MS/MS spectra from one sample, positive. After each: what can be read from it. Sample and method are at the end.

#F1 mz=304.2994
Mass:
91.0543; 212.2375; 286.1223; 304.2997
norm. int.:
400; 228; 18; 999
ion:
C7H7+; C14H30N+ loss of C7H8; -; C21H38N+ (precursor)
Call: Ion C21H38N+, likely [M]+ of C21H38N; structure open. Likely class: Benzene and substituted derivatives. Confidence 0.84. tR 10.1 min.
Ranked candidates for C21H38N [M]+: Benzododecinium, CCCCCCCCCCCC[N+](C)(C)Cc1ccccc1: 0.30 | benzyl-dodecan-2-yl-dimethylazanium, CCCCCCCCCCC(C)[N+](C)(C)Cc1ccccc1: 0.05 | something else: 0.65

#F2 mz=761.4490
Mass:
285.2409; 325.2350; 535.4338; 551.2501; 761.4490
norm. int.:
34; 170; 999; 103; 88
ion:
-; C17H34NaO4+; C31H60NaO5+; C23H44NaO11S+; C37H70NaO12S+ (precursor)
Call: Likely the lipid SQDG 28:0 (C37H70O12S, [M+Na]+). Confidence 0.77. tR 10.1 min.

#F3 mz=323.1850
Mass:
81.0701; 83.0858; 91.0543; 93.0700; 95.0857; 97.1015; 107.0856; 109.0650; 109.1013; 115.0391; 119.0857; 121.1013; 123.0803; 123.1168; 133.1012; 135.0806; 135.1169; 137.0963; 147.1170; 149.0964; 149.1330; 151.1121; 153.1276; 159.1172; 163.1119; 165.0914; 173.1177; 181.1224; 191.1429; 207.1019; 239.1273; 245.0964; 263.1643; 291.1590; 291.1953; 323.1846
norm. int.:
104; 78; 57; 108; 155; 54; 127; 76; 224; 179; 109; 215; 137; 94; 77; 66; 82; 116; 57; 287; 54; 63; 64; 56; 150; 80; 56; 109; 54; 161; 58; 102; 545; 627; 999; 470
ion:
C6H9+; C6H11+; C7H7+; C7H9+; C7H11+; C7H13+; C8H11+; C7H9O+; C8H13+; C5H7O3+; C9H11+; C9H13+; C8H11O+; C9H15+; C10H13+; C9H11O+; C10H15+; C9H13O+; C11H15+; C10H13O+; C11H17+; C10H15O+; C10H17O+; C12H15+; C11H15O+; C10H13O2+; C9H17O3+; C11H17O2+; C13H19O+; C12H15O3+; C13H19O4+ loss of C5H8O; -; C16H23O3+ loss of C2H4O2; C17H23O4+ loss of CH4O; -; C18H27O5+ (precursor)
Call: Composition C18H27O5+; not identified further. Confidence 0.98. tR 10.2 min.

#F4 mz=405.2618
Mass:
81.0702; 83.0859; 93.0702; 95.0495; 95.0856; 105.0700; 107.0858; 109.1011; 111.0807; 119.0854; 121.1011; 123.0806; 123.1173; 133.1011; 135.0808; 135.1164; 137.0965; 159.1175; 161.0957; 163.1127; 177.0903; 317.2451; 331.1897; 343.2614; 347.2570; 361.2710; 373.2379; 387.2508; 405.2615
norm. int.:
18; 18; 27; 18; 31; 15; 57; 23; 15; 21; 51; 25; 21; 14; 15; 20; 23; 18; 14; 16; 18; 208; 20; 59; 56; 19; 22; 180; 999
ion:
C6H9+; C6H11+; C7H9+; C6H7O+; C7H11+; C8H9+; C8H11+; C8H13+; C7H11O+; C9H11+; C9H13+; C8H11O+; C9H15+; C10H13+; C9H11O+; C10H15+; C9H13O+; C12H15+; C11H13O+; C11H15O+; C11H13O2+; C19H34NaO2+ loss of C3H4O3; -; C21H36NaO2+ loss of CH2O3; C20H36NaO3+ loss of C2H2O2; C21H38NaO3+ loss of CO2; -; C22H36NaO4+ loss of H2O; C22H38NaO5+ (precursor)
Call: Ion C22H38NaO5+, likely [M+Na]+ of C22H38O5; structure open. This scan alone may not settle the call. Confidence 0.82. tR 10.2 min.
Ranked candidates for C22H38O5 [M+Na]+: 16,16-dimethyl Prostaglandin E1, CCCCC(C)(C)C(O)C=CC1C(O)CC(=O)C1CCCCCCC(=O)O: 0.04 | misoprostol, CCCCC(C)(O)CC=CC1C(O)CC(=O)C1CCCCCCC(=O)OC: 0.03 | CCCCC(C)CC(O)C=CC1C(O)CC2CC(CCOCC(=O)O)CC21: 0.03 | something else: 0.90

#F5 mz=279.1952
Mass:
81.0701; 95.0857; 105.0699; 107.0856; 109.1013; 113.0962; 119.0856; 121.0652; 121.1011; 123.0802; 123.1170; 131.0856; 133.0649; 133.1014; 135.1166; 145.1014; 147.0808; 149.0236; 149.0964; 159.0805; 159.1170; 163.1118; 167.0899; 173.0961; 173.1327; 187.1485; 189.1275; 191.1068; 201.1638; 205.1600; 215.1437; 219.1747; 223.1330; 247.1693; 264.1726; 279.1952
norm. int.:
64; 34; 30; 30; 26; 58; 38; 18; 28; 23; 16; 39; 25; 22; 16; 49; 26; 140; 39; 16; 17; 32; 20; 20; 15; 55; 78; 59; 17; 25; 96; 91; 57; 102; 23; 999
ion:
C6H9+; C7H11+; C8H9+; C8H11+; C8H13+; C7H13O+; C9H11+; C8H9O+; C9H13+; C8H11O+; C9H15+; C10H11+; C9H9O+; C10H13+; C10H15+; C11H13+; C10H11O+; -; C10H13O+; -; C12H15+; C11H15O+; -; -; C13H17+; C14H19+ loss of C3H8O3; C13H17O+ loss of C4H10O2; C12H15O2+ loss of C5H12O; C15H21+ loss of C2H6O3; -; C15H19O+ loss of C2H8O2; C15H23O+ loss of C2H4O2; C13H19O3+ loss of C4H8; C16H23O2+ loss of CH4O; C16H24O3+•; C17H27O3+ (precursor)
Call: Composition C17H27O3+; not identified further. Confidence 1.00. tR 10.2 min.

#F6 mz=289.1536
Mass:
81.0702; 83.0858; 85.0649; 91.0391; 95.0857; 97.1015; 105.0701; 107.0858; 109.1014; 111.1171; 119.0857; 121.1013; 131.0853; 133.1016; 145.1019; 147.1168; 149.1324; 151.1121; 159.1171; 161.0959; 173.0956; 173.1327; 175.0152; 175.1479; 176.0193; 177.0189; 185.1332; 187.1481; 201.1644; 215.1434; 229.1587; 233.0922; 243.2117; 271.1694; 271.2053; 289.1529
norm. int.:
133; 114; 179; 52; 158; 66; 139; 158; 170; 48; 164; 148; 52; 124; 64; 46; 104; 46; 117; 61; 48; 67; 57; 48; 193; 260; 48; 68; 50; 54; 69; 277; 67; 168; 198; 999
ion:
C6H9+; C6H11+; C5H9O+; -; C7H11+; C7H13+; C8H9+; C8H11+; C8H13+; C8H15+; C9H11+; C9H13+; C10H11+; C10H13+; C11H13+; C11H15+; C11H17+; C10H15O+; -; -; -; -; -; -; -; -; -; -; -; -; -; C8H19NaO4P+ loss of C4H8; -; -; -; C12H27NaO4P+ (precursor)
Call: Ion formula probably C12H27NaO4P+. This ion alone may not settle the call. Confidence 0.70. tR 10.2 min.

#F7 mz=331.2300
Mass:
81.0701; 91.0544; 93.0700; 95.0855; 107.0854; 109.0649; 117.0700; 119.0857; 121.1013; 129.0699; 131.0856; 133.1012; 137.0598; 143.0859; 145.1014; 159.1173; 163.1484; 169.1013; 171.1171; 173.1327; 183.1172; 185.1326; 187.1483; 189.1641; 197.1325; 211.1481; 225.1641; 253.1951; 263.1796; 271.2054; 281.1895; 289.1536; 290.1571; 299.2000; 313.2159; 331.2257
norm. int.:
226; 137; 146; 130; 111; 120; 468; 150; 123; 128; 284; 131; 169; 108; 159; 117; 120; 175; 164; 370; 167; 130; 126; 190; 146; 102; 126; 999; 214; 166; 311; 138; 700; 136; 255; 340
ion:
C6H9+; C7H7+; C7H9+; C7H11+; C8H11+; C7H9O+; C9H9+; C9H11+; C9H13+; C10H9+; C10H11+; C10H13+; C8H9O2+; C11H11+; C11H13+; C12H15+; C12H19+; C13H13+; C13H15+; C13H17+; C14H15+; C14H17+; C14H19+; C14H21+; C15H17+; C16H19+; C17H21+; C19H25+ loss of C2H6O3; C20H23+ loss of CH8O3; C19H27O+ loss of C2H4O2; C20H25O+ loss of CH6O2; -; -; C20H27O2+ loss of CH4O; C21H29O2+ loss of H2O; C21H31O3+ (precursor)
Call: Ion formula probably C21H31O3+. Confidence 0.72. tR 10.2 min.

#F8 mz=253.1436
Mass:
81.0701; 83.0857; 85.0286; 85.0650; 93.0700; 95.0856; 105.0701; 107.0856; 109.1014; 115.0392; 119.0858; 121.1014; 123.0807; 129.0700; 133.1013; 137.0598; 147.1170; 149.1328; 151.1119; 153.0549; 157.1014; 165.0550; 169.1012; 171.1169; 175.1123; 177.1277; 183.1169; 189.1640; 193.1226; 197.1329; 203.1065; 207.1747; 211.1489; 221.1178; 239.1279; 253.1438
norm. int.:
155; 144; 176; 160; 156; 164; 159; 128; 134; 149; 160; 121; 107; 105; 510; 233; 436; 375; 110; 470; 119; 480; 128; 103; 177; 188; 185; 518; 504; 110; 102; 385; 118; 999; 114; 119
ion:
C6H9+; C6H11+; C4H5O2+; C5H9O+; C7H9+; C7H11+; C8H9+; C8H11+; C8H13+; C5H7O3+; C9H11+; C9H13+; C8H11O+; C10H9+; C10H13+; C8H9O2+; C11H15+; C11H17+; C10H15O+; C8H9O3+; C12H13+ loss of C2H8O4; C9H9O3+ loss of C5H12O; C13H13+ loss of CH8O4; C13H15+ loss of CH6O4; C12H15O+ loss of C2H6O3; C12H17O+ loss of C2H4O3; -; -; C12H17O2+ loss of C2H4O2; -; C13H15O2+ loss of CH6O2; -; -; C13H17O3+ loss of CH4O; C13H19O4+ loss of CH2; C14H21O4+ (precursor)
Call: Ion C14H21O4+, likely [M+H]+ of C14H20O4; structure open. Confidence 0.85. tR 10.3 min.

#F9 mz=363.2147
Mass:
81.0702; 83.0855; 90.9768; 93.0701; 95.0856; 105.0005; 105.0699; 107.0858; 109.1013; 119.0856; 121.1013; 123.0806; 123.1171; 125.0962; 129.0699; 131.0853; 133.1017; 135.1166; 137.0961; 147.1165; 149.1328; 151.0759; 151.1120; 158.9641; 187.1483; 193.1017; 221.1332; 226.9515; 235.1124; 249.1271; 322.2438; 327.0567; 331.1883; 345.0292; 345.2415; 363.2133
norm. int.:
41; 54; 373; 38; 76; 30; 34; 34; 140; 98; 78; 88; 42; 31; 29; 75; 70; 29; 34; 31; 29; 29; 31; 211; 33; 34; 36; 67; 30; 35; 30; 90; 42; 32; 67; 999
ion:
C6H9+; C6H11+; -; C7H9+; C7H11+; -; C8H9+; C8H11+; C8H13+; C9H11+; C9H13+; C8H11O+; C9H15+; C8H13O+; C10H9+; C10H11+; C10H13+; C10H15+; C9H13O+; C11H15+; C11H17+; C9H11O2+; C10H15O+; -; C14H19+; C15H13+; C17H17+; -; -; -; -; -; C18H28NaO4+ loss of CH4O; -; -; C19H32NaO5+ (precursor)
Call: Ion formula probably C19H32NaO5+. This ion alone may not settle the call. Confidence 0.66. tR 10.3 min.

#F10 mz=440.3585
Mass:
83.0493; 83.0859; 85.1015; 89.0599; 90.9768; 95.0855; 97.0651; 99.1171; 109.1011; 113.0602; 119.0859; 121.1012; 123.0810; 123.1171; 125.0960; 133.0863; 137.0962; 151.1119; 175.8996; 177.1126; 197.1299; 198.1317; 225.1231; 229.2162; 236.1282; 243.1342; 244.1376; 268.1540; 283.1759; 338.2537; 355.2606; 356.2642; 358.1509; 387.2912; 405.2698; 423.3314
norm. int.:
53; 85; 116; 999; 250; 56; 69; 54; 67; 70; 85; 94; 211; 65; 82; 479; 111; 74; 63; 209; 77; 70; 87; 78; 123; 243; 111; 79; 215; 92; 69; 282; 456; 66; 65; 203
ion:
C5H7O+; C6H11+; C6H13+; C4H9O2+; -; C7H11+; C6H9O+; C7H15+; C8H13+; C6H9O2+; C9H11+; C9H13+; C8H11O+; C9H15+; C8H13O+; C6H13O3+; C9H13O+; C10H15O+; -; C8H17O4+; -; -; -; C14H29O2+; -; -; -; -; C12H27O7+; C16H36NO6+; -; -; -; -; -; C22H47O7+ loss of NH3
Call: Ion C22H50NO7+, likely [M+NH4]+ of C22H46O7; structure open. Likely class: Organooxygen compounds. Confidence 0.75. tR 10.4 min.
Ranked candidates for C22H46O7 [M+NH4]+: CCCCCCCCCCOCCOCCOCCOCCOCCOCCO: 0.38 | OCCCCCCCCCCCCOCCOCCOCCOCCOCCO: 0.05 | something else: 0.57

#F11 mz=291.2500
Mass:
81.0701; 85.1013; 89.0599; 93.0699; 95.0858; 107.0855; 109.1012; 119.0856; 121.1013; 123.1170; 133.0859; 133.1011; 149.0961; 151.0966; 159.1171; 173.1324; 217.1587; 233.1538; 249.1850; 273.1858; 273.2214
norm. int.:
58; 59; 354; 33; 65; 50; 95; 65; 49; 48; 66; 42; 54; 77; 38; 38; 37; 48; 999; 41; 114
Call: Low-mass fragments fit 89.0599 C4H9O2+, 85.1013 C6H13+, 81.0701 C6H9+. tR 10.4 min.

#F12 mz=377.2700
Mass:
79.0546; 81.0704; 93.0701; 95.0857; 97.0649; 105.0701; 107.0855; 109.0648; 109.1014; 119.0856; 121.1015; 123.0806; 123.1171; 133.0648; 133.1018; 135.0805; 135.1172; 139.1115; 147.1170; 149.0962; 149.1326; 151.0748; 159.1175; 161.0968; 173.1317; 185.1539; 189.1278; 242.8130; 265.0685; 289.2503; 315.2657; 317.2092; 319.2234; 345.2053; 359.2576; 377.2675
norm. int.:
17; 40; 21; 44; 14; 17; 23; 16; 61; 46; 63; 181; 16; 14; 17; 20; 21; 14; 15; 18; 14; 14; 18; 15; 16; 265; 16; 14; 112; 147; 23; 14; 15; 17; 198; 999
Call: Formula candidates: C23H37O4+, score 0.83. Under C23H37O4+: assigned ions: 359.2576 C23H35O3+, 189.1278 C13H17O+, 185.1539 C11H21O2+, 161.0968 C11H13O+, 159.1175 C12H15+, 151.0748 C9H11O2+, 149.1326 C11H17+, 149.0962 C10H13O+, 147.1170 C11H15+, 139.1115 C9H15O+, 135.1172 C10H15+, 135.0805 C9H11O+, 133.1018 C10H13+, 133.0648 C9H9O+, 123.1171 C9H15+, 123.0806 C8H11O+, 121.1015 C9H13+, 119.0856 C9H11+, 109.1014 C8H13+, 109.0648 C7H9O+, 107.0855 C8H11+, 105.0701 C8H9+, 97.0649 C6H9O+, 95.0857 C7H11+, 93.0701 C7H9+, 81.0704 C6H9+, 79.0546 C6H7+. tR 10.4 min.

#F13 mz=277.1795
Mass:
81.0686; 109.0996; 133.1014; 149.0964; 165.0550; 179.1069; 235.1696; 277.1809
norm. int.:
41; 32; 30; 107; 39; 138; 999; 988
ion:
-; -; -; C10H13O+; -; C11H15O2+ loss of C6H10O; C15H23O2+ loss of C2H2O; C17H25O3+ (precursor)
Call: Ion C17H25O3+, likely [M+H]+ of C17H24O3; structure open. Confidence 0.71. tR 10.4 min.
Ranked candidates for C17H24O3 [M+H]+: (3,6-ditert-butyl-2-formylphenyl) acetate, CC(=O)Oc1c(C(C)(C)C)ccc(C(C)(C)C)c1C=O: 0.09 | (2,6-ditert-butyl-4-formylphenyl) acetate, CC(=O)Oc1c(C(C)(C)C)cc(C=O)cc1C(C)(C)C: 0.04 | CC(=O)OC=C1C=C(C(C)(C)C)C(=O)C(C(C)(C)C)=C1: 0.03 | something else: 0.84

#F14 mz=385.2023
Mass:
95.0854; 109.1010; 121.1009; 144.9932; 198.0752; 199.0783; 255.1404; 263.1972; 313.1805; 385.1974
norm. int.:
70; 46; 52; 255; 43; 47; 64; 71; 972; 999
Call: Low-mass fragments fit 121.1009 C9H13+, 95.0854 C7H11+. tR 10.5 min.

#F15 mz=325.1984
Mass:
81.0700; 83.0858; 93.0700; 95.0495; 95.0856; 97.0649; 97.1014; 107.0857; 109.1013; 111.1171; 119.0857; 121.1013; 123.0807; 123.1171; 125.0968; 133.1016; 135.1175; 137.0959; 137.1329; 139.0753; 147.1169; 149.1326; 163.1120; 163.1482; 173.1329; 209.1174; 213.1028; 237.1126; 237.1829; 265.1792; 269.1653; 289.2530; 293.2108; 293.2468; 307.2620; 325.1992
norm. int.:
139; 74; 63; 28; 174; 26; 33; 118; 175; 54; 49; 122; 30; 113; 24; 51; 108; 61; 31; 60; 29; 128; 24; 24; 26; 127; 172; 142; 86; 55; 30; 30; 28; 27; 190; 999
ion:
C6H9+; C6H11+; C7H9+; C6H7O+; C7H11+; C6H9O+; C7H13+; C8H11+; C8H13+; C8H15+; C9H11+; C9H13+; C8H11O+; C9H15+; C8H13O+; C10H13+; C10H15+; C9H13O+; C10H17+; C8H11O2+; C11H15+; C11H17+; C11H15O+; C12H19+; C13H17+; -; -; -; C13H26NaO2+ loss of C3H4O3; C16H25O3+ loss of H5NaO2; -; -; -; -; -; C16H30NaO5+ (precursor)
Call: Ion formula probably C16H30NaO5+. Confidence 0.75. tR 10.5 min.

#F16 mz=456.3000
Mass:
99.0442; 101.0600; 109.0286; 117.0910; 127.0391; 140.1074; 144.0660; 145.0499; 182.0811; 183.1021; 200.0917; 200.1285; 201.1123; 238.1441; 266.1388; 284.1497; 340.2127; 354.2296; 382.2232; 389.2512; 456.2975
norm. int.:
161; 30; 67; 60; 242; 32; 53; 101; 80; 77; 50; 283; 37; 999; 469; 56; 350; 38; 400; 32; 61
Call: Low-mass fragments fit 145.0499 C6H9O4+, 144.0660 C6H10NO3+, 127.0391 C6H7O3+, 117.0910 C6H13O2+, 109.0286 C6H5O2+, 99.0442 C5H7O2+. tR 10.5 min.

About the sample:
Organism: Pseudo-nitzschia subpacifica
Instrument: Q-Exactive
Material: culture dissolved organic matter
Extract: filtered (DOM)
Dataset: Pseudonitzschia Metabolomes
Keywords: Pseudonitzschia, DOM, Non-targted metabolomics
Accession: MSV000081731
